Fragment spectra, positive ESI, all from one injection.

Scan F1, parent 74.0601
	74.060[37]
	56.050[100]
Composition C3H8NO+; not identified further. Possibly formed in the source. (p = 1.00). Retention 126 s.
Peak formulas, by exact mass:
m/z 56.050 C3H6N+ (loss of H2O)
m/z 74.060 C3H8NO+ precursor

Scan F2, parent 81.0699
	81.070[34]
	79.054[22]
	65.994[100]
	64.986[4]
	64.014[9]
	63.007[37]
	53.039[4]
Composition C6H9+; not identified further. Possibly formed in the source. Retention 126 s.

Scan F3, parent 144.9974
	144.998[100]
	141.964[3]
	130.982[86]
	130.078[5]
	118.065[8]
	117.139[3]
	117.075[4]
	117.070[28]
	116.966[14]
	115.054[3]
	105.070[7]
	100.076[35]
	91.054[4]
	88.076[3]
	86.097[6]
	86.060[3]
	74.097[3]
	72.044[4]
Likely inorganic or metal-containing ion. This scan alone may not settle the call. (p = 0.78). Retention 127 s.

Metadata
MS platform: Q Exactive HF
Run details: material: river surface water; setting: river, Luxembourg monitoring; extract: solid-phase extraction (HLB disk), acetonitrile/water 10:90; method: LC-HRMS Q Exactive HF, positive mode
Study: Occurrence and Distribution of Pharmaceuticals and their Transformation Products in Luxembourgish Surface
